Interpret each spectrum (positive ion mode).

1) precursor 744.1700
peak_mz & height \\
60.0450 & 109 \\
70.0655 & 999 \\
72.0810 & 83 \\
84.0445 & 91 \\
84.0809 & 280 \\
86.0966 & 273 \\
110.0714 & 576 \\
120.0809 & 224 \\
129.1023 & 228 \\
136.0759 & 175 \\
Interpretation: Low-mass fragments fit 136.0759 C8H10NO+, 129.1023 C6H13N2O+, 120.0809 C8H10N+, 110.0714 C5H8N3+, 86.0966 C5H12N+, 84.0809 C5H10N+, 84.0445 C4H6NO+, 72.0810 C4H10N+, 70.0655 C4H8N+, 60.0450 C2H6NO+. Possible markers: 136.0759 (tyrosine immonium), 120.0809 (phenylalanine immonium), 110.0714 (histidine immonium). Observed at 3.3 min.

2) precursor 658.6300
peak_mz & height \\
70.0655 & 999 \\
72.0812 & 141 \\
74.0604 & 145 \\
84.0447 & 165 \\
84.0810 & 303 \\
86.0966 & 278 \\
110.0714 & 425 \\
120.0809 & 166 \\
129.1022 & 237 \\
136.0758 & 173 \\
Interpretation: Low-mass fragments fit 136.0758 C8H10NO+, 129.1022 C6H13N2O+, 120.0809 C8H10N+, 110.0714 C5H8N3+, 86.0966 C5H12N+, 84.0810 C5H10N+, 84.0447 C4H6NO+, 74.0604 C3H8NO+, 72.0812 C4H10N+, 70.0655 C4H8N+. Possible markers: 136.0758 (tyrosine immonium), 120.0809 (phenylalanine immonium), 110.0714 (histidine immonium). Observed at 3.3 min.

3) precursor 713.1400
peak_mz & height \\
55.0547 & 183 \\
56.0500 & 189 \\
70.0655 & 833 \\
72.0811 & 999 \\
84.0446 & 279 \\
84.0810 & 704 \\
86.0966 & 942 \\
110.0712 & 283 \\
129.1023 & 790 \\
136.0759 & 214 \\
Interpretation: Low-mass fragments fit 136.0759 C8H10NO+, 129.1023 C6H13N2O+, 110.0712 C5H8N3+, 86.0966 C5H12N+, 84.0810 C5H10N+, 84.0446 C4H6NO+, 72.0811 C4H10N+, 70.0655 C4H8N+, 56.0500 C3H6N+, 55.0547 C4H7+. Possible markers: 136.0759 (tyrosine immonium), 110.0712 (histidine immonium), 86.0966 (leucine or isoleucine immonium). Observed at 3.9 min.

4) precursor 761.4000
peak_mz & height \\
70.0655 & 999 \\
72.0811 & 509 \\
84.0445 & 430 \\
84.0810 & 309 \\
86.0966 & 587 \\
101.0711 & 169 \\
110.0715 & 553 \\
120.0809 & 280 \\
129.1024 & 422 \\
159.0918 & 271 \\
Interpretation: Low-mass fragments fit 159.0918 C10H11N2+, 129.1024 C6H13N2O+, 120.0809 C8H10N+, 110.0715 C5H8N3+, 101.0711 C4H9N2O+, 86.0966 C5H12N+, 84.0810 C5H10N+, 84.0445 C4H6NO+, 72.0811 C4H10N+, 70.0655 C4H8N+. Possible markers: 159.0918 (tryptophan immonium), 120.0809 (phenylalanine immonium), 110.0715 (histidine immonium). Observed at 4.0 min.

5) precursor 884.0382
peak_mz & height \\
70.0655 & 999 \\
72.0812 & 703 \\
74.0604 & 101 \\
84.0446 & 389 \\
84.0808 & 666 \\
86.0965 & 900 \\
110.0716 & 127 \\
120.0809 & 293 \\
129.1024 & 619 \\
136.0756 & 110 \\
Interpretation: Low-mass fragments fit 136.0756 C8H10NO+, 129.1024 C6H13N2O+, 120.0809 C8H10N+, 110.0716 C5H8N3+, 86.0965 C5H12N+, 84.0808 C5H10N+, 84.0446 C4H6NO+, 74.0604 C3H8NO+, 72.0812 C4H10N+, 70.0655 C4H8N+. Possible markers: 120.0809 (phenylalanine immonium), 86.0965 (leucine or isoleucine immonium), 84.0808 (lysine or pipecolate immonium). Observed at 4.0 min.

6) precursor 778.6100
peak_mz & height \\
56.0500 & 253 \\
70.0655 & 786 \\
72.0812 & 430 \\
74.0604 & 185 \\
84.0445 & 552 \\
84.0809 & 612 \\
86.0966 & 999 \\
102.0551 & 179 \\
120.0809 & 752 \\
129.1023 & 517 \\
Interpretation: Low-mass fragments fit 129.1023 C6H13N2O+, 120.0809 C8H10N+, 102.0551 C4H8NO2+, 86.0966 C5H12N+, 84.0809 C5H10N+, 84.0445 C4H6NO+, 74.0604 C3H8NO+, 72.0812 C4H10N+, 70.0655 C4H8N+, 56.0500 C3H6N+. Possible markers: 120.0809 (phenylalanine immonium), 86.0966 (leucine or isoleucine immonium), 84.0809 (lysine or pipecolate immonium). Observed at 4.2 min.

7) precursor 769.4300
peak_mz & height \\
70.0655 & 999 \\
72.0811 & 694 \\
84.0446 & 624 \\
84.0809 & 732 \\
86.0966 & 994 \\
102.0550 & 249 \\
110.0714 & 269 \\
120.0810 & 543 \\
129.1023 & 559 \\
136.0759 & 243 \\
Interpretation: Low-mass fragments fit 136.0759 C8H10NO+, 129.1023 C6H13N2O+, 120.0810 C8H10N+, 110.0714 C5H8N3+, 102.0550 C4H8NO2+, 86.0966 C5H12N+, 84.0809 C5H10N+, 84.0446 C4H6NO+, 72.0811 C4H10N+, 70.0655 C4H8N+. Possible markers: 136.0759 (tyrosine immonium), 120.0810 (phenylalanine immonium), 110.0714 (histidine immonium). Observed at 4.4 min.

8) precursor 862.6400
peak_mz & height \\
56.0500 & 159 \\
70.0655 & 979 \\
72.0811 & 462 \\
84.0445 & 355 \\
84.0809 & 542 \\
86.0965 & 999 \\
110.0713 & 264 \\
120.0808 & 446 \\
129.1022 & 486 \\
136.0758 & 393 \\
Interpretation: Low-mass fragments fit 136.0758 C8H10NO+, 129.1022 C6H13N2O+, 120.0808 C8H10N+, 110.0713 C5H8N3+, 86.0965 C5H12N+, 84.0809 C5H10N+, 84.0445 C4H6NO+, 72.0811 C4H10N+, 70.0655 C4H8N+, 56.0500 C3H6N+. Possible markers: 136.0758 (tyrosine immonium), 120.0808 (phenylalanine immonium), 110.0713 (histidine immonium). Observed at 4.5 min.

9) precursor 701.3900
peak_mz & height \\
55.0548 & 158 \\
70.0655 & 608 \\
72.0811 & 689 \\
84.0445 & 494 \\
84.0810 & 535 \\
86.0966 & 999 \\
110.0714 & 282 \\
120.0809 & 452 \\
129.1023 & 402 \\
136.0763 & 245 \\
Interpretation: Tentative formulas, best first: C41H54FN4O3S+ 0.24. Low-mass fragments fit 136.0763 C8H10NO+, 129.1023 C6H13N2O+, 120.0809 C8H10N+, 110.0714 C5H8N3+, 86.0966 C5H12N+, 84.0810 C5H10N+, 84.0445 C4H6NO+, 72.0811 C4H10N+, 70.0655 C4H8N+. Possible markers: 136.0763 (tyrosine immonium), 120.0809 (phenylalanine immonium), 110.0714 (histidine immonium). Observed at 4.6 min.

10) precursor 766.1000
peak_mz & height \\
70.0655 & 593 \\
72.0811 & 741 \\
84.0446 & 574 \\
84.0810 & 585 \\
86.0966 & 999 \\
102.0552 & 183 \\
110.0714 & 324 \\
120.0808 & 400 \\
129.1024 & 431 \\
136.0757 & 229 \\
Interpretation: Low-mass fragments fit 136.0757 C8H10NO+, 129.1024 C6H13N2O+, 120.0808 C8H10N+, 110.0714 C5H8N3+, 102.0552 C4H8NO2+, 86.0966 C5H12N+, 84.0810 C5H10N+, 84.0446 C4H6NO+, 72.0811 C4H10N+, 70.0655 C4H8N+. Possible markers: 136.0757 (tyrosine immonium), 120.0808 (phenylalanine immonium), 110.0714 (histidine immonium). Observed at 4.7 min.

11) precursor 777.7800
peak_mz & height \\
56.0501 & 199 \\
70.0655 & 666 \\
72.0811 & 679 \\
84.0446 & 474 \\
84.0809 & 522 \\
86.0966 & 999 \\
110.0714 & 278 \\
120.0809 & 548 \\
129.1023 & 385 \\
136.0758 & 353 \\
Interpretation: Low-mass fragments fit 136.0758 C8H10NO+, 129.1023 C6H13N2O+, 120.0809 C8H10N+, 110.0714 C5H8N3+, 86.0966 C5H12N+, 84.0809 C5H10N+, 84.0446 C4H6NO+, 72.0811 C4H10N+, 70.0655 C4H8N+, 56.0501 C3H6N+. Possible markers: 136.0758 (tyrosine immonium), 120.0809 (phenylalanine immonium), 110.0714 (histidine immonium). Observed at 4.7 min.

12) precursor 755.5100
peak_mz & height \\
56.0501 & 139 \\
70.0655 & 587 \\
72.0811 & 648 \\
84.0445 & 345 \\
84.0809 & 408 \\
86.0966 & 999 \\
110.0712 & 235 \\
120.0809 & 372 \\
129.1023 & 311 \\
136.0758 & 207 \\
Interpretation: Low-mass fragments fit 136.0758 C8H10NO+, 129.1023 C6H13N2O+, 120.0809 C8H10N+, 110.0712 C5H8N3+, 86.0966 C5H12N+, 84.0809 C5H10N+, 84.0445 C4H6NO+, 72.0811 C4H10N+, 70.0655 C4H8N+, 56.0501 C3H6N+. Possible markers: 136.0758 (tyrosine immonium), 120.0809 (phenylalanine immonium), 110.0712 (histidine immonium). Observed at 4.7 min.

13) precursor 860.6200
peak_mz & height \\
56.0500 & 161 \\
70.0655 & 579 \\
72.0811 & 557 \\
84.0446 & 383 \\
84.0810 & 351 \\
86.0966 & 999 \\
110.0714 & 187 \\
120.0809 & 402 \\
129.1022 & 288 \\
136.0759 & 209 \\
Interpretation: Low-mass fragments fit 136.0759 C8H10NO+, 129.1022 C6H13N2O+, 120.0809 C8H10N+, 110.0714 C5H8N3+, 86.0966 C5H12N+, 84.0810 C5H10N+, 84.0446 C4H6NO+, 72.0811 C4H10N+, 70.0655 C4H8N+, 56.0500 C3H6N+. Possible markers: 136.0759 (tyrosine immonium), 120.0809 (phenylalanine immonium), 110.0714 (histidine immonium). Observed at 4.9 min.

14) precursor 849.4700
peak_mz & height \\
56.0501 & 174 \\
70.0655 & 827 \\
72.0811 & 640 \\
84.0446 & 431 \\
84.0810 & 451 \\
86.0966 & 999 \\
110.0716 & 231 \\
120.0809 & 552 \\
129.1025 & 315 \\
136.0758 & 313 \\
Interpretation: Low-mass fragments fit 136.0758 C8H10NO+, 129.1025 C6H13N2O+, 120.0809 C8H10N+, 110.0716 C5H8N3+, 86.0966 C5H12N+, 84.0810 C5H10N+, 84.0446 C4H6NO+, 72.0811 C4H10N+, 70.0655 C4H8N+, 56.0501 C3H6N+. Possible markers: 136.0758 (tyrosine immonium), 120.0809 (phenylalanine immonium), 110.0716 (histidine immonium). Observed at 5.1 min.

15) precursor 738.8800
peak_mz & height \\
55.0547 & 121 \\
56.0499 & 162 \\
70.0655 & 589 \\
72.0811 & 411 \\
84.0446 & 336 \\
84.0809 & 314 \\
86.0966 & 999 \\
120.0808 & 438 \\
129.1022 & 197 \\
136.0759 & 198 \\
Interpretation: Low-mass fragments fit 136.0759 C8H10NO+, 129.1022 C6H13N2O+, 120.0808 C8H10N+, 86.0966 C5H12N+, 84.0809 C5H10N+, 84.0446 C4H6NO+, 72.0811 C4H10N+, 70.0655 C4H8N+, 56.0499 C3H6N+, 55.0547 C4H7+. Possible markers: 136.0759 (tyrosine immonium), 120.0808 (phenylalanine immonium), 86.0966 (leucine or isoleucine immonium). Observed at 5.1 min.

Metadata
Species: Mus musculus
Mass spectrometer: Q Exactive
Preparation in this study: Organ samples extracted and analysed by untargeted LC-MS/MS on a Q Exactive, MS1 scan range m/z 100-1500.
Sex: female
Project: ABX 3D Mouse Plates 22-28
Repository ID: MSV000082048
